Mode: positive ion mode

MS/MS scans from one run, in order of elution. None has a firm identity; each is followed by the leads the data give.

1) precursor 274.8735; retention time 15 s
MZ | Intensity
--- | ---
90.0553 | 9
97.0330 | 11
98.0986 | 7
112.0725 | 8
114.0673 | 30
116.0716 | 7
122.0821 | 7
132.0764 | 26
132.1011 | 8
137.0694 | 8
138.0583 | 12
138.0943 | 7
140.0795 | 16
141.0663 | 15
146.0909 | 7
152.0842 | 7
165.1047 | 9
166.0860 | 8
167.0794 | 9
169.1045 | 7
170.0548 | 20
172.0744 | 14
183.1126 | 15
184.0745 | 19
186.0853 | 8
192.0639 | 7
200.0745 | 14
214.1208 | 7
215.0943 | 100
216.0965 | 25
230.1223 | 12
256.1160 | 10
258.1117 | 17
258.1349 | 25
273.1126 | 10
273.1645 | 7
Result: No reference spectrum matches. No confident formula.

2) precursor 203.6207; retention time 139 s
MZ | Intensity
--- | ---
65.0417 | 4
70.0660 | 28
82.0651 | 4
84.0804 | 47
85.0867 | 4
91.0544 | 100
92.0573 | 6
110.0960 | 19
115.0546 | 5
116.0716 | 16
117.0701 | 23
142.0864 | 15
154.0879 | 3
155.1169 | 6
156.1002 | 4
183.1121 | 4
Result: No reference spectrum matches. No confident formula.

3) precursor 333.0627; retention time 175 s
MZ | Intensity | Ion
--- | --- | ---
91.0549 | 4 | C7H7+
111.0455 | 15 | 
119.0473 | 5 | C6H8NaO+
123.0801 | 7 | C8H11O+
139.0412 | 11 | 
142.1227 | 4 | 
145.0547 | 4 | C4H9N4S+
151.0392 | 20 | C8H7O3+
151.0831 | 6 | 
152.0485 | 5 | C3H10N3O2S+
154.0840 | 4 | 
156.0790 | 4 | C9H11NNa+
161.0607 | 4 | C10H9O2+
163.1116 | 5 | C9H13N3+•
167.0707 | 12 | C9H11O3+
199.0795 | 7 | 
207.0995 | 4 | 
210.1134 | 7 | 
214.0843 | 4 | C11H13NNaO2+
227.0696 | 4 | 
229.0846 | 5 | C12H11N3O2+•
257.1186 | 4 | 
259.1003 | 5 | 
277.1040 | 5 | 
331.2017 | 4 | 
333.0630 | 100 | C12H14N4NaO4S+ precursor
Result: Tentatively Sulfadoxine, COc1ncnc(NS(=O)(=O)c2ccc(N)cc2)c1OC (C12H14N4O4S, [M+Na]+). This scan alone may not settle the call. Estimated probability 0.54.
Ranked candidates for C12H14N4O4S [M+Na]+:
- Sulfadoxine, COc1ncnc(NS(=O)(=O)c2ccc(N)cc2)c1OC 0.54
- Sulfadimethoxine, COc1cc(NS(=O)(=O)c2ccc(N)cc2)nc(OC)n1 0.04
- not listed 0.42

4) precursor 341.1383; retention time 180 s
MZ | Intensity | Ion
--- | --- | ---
91.0546 | 6 | C7H7+
131.0855 | 13 | C10H11+
137.0582 | 31 | 
145.0646 | 8 | C10H9O+
147.0445 | 10 | C9H7O2+
151.0391 | 45 | C8H7O3+
151.0761 | 27 | C9H11O2+
153.0525 | 13 | 
159.0806 | 58 | C11H11O+
175.0762 | 12 | C11H11O2+
177.0902 | 24 | 
187.0765 | 8 | C12H11O2+
189.0886 | 14 | 
191.0702 | 8 | C11H11O3+
191.1072 | 33 | C12H15O2+
204.0786 | 15 | C12H12O3+•
205.0853 | 8 | 
211.0730 | 9 | 
219.1028 | 23 | C13H15O3+
227.0715 | 29 | C14H11O3+
237.0845 | 7 | 
240.0779 | 10 | 
241.0863 | 7 | C15H13O3+
248.0878 | 7 | 
255.0656 | 19 | C15H11O4+ loss of C5H10O
256.0717 | 7 | 
264.0772 | 8 | 
270.0880 | 100 | 
271.0945 | 31 | 
278.0901 | 8 | 
281.0796 | 8 | 
291.1015 | 8 | C19H15O3+ loss of CH6O2
293.1183 | 8 | C19H17O3+ loss of CH4O2
295.0997 | 8 | 
308.1045 | 7 | 
323.1267 | 8 | 
Result: The ion is C20H21O5+. Estimated probability 0.94.
Ranked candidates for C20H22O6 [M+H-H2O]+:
- pinoresinol, COc1cc(C2OCC3C(c4ccc(O)c(OC)c4)OCC23)ccc1O 0.13
- not listed 0.87

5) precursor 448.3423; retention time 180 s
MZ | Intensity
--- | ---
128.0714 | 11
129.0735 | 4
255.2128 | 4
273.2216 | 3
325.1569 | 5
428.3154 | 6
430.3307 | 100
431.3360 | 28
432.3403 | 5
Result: The ion is C27H46NO4+.

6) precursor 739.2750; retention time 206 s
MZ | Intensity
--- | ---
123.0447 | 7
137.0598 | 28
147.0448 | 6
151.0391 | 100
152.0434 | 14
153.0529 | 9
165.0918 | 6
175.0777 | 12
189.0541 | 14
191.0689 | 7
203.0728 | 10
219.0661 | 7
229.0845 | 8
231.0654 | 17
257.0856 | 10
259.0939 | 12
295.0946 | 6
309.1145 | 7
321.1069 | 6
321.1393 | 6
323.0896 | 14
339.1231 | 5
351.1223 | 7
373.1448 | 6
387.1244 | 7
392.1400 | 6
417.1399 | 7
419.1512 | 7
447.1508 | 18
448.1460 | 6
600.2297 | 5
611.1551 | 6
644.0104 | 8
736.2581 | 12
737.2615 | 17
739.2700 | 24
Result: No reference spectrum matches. No confident formula. Small ions: 165.0918 C10H13O2+, 123.0447 C7H7O2+.

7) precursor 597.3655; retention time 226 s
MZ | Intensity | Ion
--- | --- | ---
151.0384 | 15 | C8H7O3+
180.1028 | 100 | C10H14NO2+
181.1046 | 7 | 
305.1832 | 11 | C12H25N4O5+
321.1105 | 6 | 
541.1892 | 7 | 
Result: Tentatively Stercobilinogen, CCC1C(=O)NC(Cc2[nH]c(Cc3[nH]c(CC4NC(=O)C(C)C4CC)c(C)c3CCC(=O)O)c(CCC(=O)O)c2C)C1C (C33H48N4O6, [M+H]+). Likely class: Tetrapyrroles and derivatives. Estimated probability 0.69.
Ranked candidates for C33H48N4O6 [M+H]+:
- Stercobilinogen, CCC1C(=O)NC(Cc2[nH]c(Cc3[nH]c(CC4NC(=O)C(C)C4CC)c(C)c3CCC(=O)O)c(CCC(=O)O)c2C)C1C 0.69
- not listed 0.31

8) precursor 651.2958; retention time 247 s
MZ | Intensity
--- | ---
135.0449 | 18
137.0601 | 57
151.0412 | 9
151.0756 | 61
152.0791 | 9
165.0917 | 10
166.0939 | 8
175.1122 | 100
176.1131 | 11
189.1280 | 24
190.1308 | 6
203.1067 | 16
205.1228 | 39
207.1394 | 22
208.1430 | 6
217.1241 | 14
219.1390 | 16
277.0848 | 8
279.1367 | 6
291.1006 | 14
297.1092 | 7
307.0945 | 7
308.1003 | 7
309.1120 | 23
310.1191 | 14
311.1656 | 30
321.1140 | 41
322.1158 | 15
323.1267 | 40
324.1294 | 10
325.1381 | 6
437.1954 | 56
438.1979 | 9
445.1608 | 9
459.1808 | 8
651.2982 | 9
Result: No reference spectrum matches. No confident formula. Small ions: 165.0917 C10H13O2+, 151.0756 C9H11O2+, 137.0601 C8H9O2+.
